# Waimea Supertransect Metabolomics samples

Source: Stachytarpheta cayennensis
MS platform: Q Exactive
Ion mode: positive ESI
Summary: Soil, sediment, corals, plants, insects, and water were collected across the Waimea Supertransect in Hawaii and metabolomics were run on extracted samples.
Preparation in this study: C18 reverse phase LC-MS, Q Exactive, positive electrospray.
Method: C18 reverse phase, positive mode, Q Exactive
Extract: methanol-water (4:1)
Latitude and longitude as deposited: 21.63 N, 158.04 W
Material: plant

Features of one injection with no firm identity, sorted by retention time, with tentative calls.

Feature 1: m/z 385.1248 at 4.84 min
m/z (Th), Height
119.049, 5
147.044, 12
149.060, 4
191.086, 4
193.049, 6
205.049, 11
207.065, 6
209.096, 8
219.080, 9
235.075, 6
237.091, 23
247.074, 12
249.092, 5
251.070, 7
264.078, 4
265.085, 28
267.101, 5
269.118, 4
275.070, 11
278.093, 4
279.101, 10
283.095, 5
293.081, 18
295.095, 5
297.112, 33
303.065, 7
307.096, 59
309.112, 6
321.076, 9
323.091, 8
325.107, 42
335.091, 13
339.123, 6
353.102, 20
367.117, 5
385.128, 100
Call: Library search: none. No formula scored well.

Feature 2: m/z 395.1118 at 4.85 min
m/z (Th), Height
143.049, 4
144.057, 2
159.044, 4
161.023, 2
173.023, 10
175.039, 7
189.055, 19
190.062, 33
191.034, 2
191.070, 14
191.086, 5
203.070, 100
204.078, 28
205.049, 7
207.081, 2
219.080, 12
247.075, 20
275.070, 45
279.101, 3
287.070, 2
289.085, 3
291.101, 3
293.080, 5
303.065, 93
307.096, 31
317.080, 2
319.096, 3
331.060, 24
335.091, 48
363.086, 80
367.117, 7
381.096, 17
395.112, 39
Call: The ion is C22H19O7+.

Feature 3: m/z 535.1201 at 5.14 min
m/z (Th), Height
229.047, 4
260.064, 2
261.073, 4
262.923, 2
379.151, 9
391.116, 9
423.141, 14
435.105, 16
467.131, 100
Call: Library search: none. Candidate ion formulas, none certain: C15H29N4O13P2+ (score 0.10, explains 94%).

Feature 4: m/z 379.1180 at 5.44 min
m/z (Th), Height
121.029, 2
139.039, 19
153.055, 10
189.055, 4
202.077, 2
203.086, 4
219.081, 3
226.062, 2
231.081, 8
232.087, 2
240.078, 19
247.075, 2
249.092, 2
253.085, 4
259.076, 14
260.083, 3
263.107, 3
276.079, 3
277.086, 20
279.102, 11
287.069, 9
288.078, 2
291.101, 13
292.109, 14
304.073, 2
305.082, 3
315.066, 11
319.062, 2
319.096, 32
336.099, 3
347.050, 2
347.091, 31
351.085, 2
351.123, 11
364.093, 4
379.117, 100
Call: The ion is C22H19O6+. (p = 0.92).
Peaks:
- 379.117 = precursor
- 351.123 = C21H19O5+ (loss of CO)
- 347.091 = C21H15O5+ (loss of CH4O)
- 315.066 = C20H11O4+ (loss of C2H8O2)
- 305.082 = C19H13O4+ (loss of C3H6O2)
- 279.102 = C18H15O3+ (loss of C4H4O3)
- 277.086 = C18H13O3+ (loss of C4H6O3)
- 276.079 = C18H12O3+•
- 263.107 = C18H15O2+ (loss of C4H4O4)
- 259.076 = C18H11O2+ (loss of C4H8O4)
- 249.092 = C17H13O2+ (loss of C5H6O4)
- 240.078 = C15H12O3+•
- 231.081 = C17H11O+ (loss of C5H8O5)
- 219.081 = C16H11O+ (loss of C6H8O5)
- 203.086 = C16H11+ (loss of C6H8O6)
- 189.055 = C11H9O3+ (loss of C11H10O3)
- 153.055 = C8H9O3+
- 139.039 = C7H7O3+
- 121.029 = C7H5O2+

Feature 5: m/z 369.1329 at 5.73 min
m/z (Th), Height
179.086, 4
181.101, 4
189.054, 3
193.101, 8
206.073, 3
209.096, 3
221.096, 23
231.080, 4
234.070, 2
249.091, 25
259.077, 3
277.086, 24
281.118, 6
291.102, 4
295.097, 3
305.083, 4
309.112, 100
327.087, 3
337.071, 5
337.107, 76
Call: C21H21O6+; most likely C21H20O6 as [M+H]+. No structure assigned.

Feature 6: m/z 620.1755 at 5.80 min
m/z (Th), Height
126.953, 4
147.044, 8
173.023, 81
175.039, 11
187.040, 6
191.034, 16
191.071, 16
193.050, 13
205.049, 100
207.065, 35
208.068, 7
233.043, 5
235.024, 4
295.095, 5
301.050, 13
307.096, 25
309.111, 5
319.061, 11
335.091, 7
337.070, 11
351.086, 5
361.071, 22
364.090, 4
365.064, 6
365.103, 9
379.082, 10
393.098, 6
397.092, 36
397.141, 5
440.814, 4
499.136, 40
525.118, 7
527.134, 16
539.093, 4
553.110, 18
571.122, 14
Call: Tentative composition C32H30NO12+. Another ion of the same compound would help confirm this. (p = 0.65).
Peaks:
- 527.134 = C30H23O9+ (loss of C2H7NO3)
- 525.118 = C30H21O9+ (loss of C2H9NO3)
- 397.092 = C21H17O8+
- 393.098 = C22H17O7+
- 379.082 = C21H15O7+
- 365.103 = C21H17O6+
- 361.071 = C21H13O6+
- 351.086 = C20H15O6+
- 319.061 = C19H11O5+
- 307.096 = C19H15O4+
- 207.065 = C11H11O4+
- 205.049 = C11H9O4+
- 193.050 = C10H9O4+
- 191.071 = C11H11O3+
- 191.034 = C10H7O4+
- 187.040 = C11H7O3+
- 175.039 = C10H7O3+
- 147.044 = C9H7O2+

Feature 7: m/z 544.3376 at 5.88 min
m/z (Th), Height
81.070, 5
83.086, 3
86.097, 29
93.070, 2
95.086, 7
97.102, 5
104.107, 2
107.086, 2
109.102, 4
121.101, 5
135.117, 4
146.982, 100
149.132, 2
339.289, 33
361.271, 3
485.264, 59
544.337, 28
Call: Probably LPC 18:1, C26H52NO7P, as [M+Na]+. (p = 0.89).
Peaks:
- 544.337 = precursor
- 485.264 = C23H43NaO7P+ (loss of C3H9N)
- 146.982 = C2H5NaO4P+
- 121.101 = C9H13+
- 97.102 = C7H13+
- 95.086 = C7H11+
- 86.097 = C5H12N+
- 81.070 = C6H9+

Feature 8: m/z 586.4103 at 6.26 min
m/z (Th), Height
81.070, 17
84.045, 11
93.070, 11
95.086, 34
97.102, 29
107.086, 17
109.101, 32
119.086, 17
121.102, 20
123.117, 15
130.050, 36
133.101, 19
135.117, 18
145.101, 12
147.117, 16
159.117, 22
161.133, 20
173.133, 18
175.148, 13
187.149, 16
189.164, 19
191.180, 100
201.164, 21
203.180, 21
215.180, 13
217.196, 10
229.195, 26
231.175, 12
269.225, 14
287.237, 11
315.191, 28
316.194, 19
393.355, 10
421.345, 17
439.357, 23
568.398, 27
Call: C35H56NO6+; most likely C35H55NO6 as [M+H]+. No structure assigned. (p = 0.71).
Peaks:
- 439.357 = C30H47O2+ (loss of C5H9NO4)
- 287.237 = C20H31O+
- 231.175 = C16H23O+
- 229.195 = C17H25+
- 217.196 = C16H25+
- 215.180 = C16H23+
- 203.180 = C15H23+
- 201.164 = C15H21+
- 191.180 = C14H23+
- 189.164 = C14H21+
- 187.149 = C14H19+
- 175.148 = C13H19+
- 173.133 = C13H17+
- 161.133 = C12H17+
- 159.117 = C12H15+
- 147.117 = C11H15+
- 145.101 = C11H13+
- 135.117 = C10H15+
- 133.101 = C10H13+
- 130.050 = C5H8NO3+
- 123.117 = C9H15+
- 121.102 = C9H13+
- 119.086 = C9H11+
- 109.101 = C8H13+
- 107.086 = C8H11+
- 97.102 = C7H13+
- 95.086 = C7H11+
- 93.070 = C7H9+
- 84.045 = C4H6NO+
- 81.070 = C6H9+

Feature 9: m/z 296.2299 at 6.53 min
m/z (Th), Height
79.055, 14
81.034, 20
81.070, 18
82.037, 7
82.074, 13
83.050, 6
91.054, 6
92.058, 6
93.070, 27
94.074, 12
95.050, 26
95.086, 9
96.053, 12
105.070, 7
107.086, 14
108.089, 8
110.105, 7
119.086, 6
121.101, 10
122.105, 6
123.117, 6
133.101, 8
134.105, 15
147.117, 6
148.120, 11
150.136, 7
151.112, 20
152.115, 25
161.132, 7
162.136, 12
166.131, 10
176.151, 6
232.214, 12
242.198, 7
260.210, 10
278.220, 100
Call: The ion is C18H31O3+. What was isolated is the M+1 isotope of that ion.

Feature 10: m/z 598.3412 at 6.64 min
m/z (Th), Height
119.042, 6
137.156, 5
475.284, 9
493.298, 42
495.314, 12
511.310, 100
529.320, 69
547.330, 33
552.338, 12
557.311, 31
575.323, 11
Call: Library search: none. Candidate ion formulas, none certain: C31H52NO8S+ (score 0.16, explains 69%). Precursor loses CH2O2 to 552.338.

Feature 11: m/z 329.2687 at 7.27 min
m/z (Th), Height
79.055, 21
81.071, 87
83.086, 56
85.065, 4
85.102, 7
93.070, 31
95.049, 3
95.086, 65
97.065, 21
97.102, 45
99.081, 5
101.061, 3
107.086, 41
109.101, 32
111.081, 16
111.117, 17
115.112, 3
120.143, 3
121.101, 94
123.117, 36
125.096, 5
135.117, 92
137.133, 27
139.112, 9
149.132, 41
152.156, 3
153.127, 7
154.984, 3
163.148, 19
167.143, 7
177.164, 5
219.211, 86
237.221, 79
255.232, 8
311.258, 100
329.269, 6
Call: The ion is C19H37O4+. (p = 1.00).
Peaks:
- 329.269 = precursor
- 255.232 = C16H31O2+ (loss of C3H6O2)
- 237.221 = C16H29O+ (loss of C3H8O3)
- 219.211 = C16H27+ (loss of C3H10O4)
- 177.164 = C13H21+ (loss of C6H16O4)
- 167.143 = C11H19O+ (loss of C8H18O3)
- 163.148 = C12H19+ (loss of C7H18O4)
- 153.127 = C10H17O+ (loss of C9H20O3)
- 149.132 = C11H17+ (loss of C8H20O4)
- 139.112 = C9H15O+ (loss of C10H22O3)
- 137.133 = C10H17+ (loss of C9H20O4)
- 135.117 = C10H15+ (loss of C9H22O4)
- 125.096 = C8H13O+
- 123.117 = C9H15+
- 121.101 = C9H13+
- 111.117 = C8H15+
- 111.081 = C7H11O+
- 109.101 = C8H13+
- 107.086 = C8H11+
- 99.081 = C6H11O+
- 97.102 = C7H13+
- 97.065 = C6H9O+
- 95.086 = C7H11+
- 93.070 = C7H9+
- 85.102 = C6H13+
- 85.065 = C5H9O+
- 83.086 = C6H11+
- 81.071 = C6H9+
- 79.055 = C6H7+

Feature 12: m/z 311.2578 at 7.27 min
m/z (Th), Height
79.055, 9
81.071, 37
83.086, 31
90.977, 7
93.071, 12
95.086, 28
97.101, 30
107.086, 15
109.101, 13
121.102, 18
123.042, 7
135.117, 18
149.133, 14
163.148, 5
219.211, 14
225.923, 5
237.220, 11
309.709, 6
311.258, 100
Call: A weak lead: MG 16:1, C19H36O4, [M+H-H2O]+. (p = 0.75).
Peaks:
- 311.258 = precursor
- 219.211 = C16H27+ (loss of C3H8O3)
- 163.148 = C12H19+ (loss of C7H16O3)
- 149.133 = C11H17+ (loss of C8H18O3)
- 135.117 = C10H15+ (loss of C9H20O3)
- 121.102 = C9H13+ (loss of C10H22O3)
- 109.101 = C8H13+
- 107.086 = C8H11+
- 97.101 = C7H13+
- 95.086 = C7H11+
- 93.071 = C7H9+
- 83.086 = C6H11+
- 81.071 = C6H9+
- 79.055 = C6H7+

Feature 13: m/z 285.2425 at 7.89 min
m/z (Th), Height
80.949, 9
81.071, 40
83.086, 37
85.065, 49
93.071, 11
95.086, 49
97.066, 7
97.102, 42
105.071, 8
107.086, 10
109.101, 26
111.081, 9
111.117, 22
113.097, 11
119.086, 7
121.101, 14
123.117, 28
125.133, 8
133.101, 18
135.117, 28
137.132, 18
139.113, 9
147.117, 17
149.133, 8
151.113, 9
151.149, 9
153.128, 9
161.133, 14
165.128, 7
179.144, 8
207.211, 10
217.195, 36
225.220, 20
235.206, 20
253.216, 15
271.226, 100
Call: C17H33O3+; most likely C17H32O3 as [M+H]+. No structure assigned. (p = 0.89).
Peaks:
- 253.216 = C16H29O2+ (loss of CH4O)
- 235.206 = C16H27O+ (loss of CH6O2)
- 217.195 = C16H25+ (loss of CH8O3)
- 207.211 = C15H27+ (loss of C2H6O3)
- 153.128 = C10H17O+ (loss of C7H16O2)
- 151.149 = C11H19+ (loss of C6H14O3)
- 151.113 = C10H15O+ (loss of C7H18O2)
- 149.133 = C11H17+ (loss of C6H16O3)
- 147.117 = C11H15+ (loss of C6H18O3)
- 139.113 = C9H15O+ (loss of C8H18O2)
- 137.132 = C10H17+ (loss of C7H16O3)
- 135.117 = C10H15+ (loss of C7H18O3)
- 133.101 = C10H13+ (loss of C7H20O3)
- 125.133 = C9H17+ (loss of C8H16O3)
- 123.117 = C9H15+ (loss of C8H18O3)
- 121.101 = C9H13+ (loss of C8H20O3)
- 119.086 = C9H11+ (loss of C8H22O3)
- 113.097 = C7H13O+ (loss of C10H20O2)
- 111.117 = C8H15+ (loss of C9H18O3)
- 111.081 = C7H11O+ (loss of C10H22O2)
- 109.101 = C8H13+ (loss of C9H20O3)
- 107.086 = C8H11+ (loss of C9H22O3)
- 105.071 = C8H9+ (loss of C9H24O3)
- 97.102 = C7H13+ (loss of C10H20O3)
- 97.066 = C6H9O+ (loss of C11H24O2)
- 95.086 = C7H11+ (loss of C10H22O3)
- 93.071 = C7H9+ (loss of C10H24O3)
- 85.065 = C5H9O+
- 83.086 = C6H11+
- 81.071 = C6H9+
Chance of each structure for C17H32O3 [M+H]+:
- methyl 12-oxohexadecanoate, CCCCC(=O)CCCCCCCCCCC(=O)OC: 0.10
- methyl 11-oxohexadecanoate, CCCCCC(=O)CCCCCCCCCC(=O)OC: 0.03
- other: 0.87

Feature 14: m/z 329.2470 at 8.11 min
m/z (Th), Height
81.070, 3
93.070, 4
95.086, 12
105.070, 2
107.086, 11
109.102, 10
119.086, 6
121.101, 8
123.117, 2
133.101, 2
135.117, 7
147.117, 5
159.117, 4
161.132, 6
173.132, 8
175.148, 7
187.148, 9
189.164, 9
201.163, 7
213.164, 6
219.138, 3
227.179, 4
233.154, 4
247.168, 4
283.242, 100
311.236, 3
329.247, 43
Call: The ion is C22H33O2+.

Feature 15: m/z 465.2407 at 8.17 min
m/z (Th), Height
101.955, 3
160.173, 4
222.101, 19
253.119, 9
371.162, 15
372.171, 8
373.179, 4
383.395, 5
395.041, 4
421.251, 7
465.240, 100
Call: Tentative composition C30H34NaO3+. Another ion of the same compound would help confirm this. (p = 0.76).
Peaks:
- 465.240 = precursor
- 421.251 = C29H34NaO+ (loss of CO2)
- 373.179 = C23H26NaO3+ (loss of C7H8)
- 372.171 = C23H25NaO3+•
- 371.162 = C23H24NaO3+ (loss of C7H10)
- 222.101 = C14H15NaO+•

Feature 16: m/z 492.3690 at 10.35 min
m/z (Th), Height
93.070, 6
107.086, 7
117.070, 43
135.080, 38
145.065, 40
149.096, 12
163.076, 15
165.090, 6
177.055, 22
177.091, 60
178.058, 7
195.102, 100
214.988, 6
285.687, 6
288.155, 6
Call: C29H50NO5+; most likely C29H46O5 as [M+NH4]+. No structure assigned. (p = 0.81).
Peaks:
- 195.102 = C11H15O3+
- 177.091 = C11H13O2+
- 177.055 = C10H9O3+
- 163.076 = C10H11O2+
- 149.096 = C10H13O+
- 145.065 = C10H9O+
- 135.080 = C9H11O+
- 117.070 = C9H9+
- 107.086 = C8H11+
- 93.070 = C7H9+
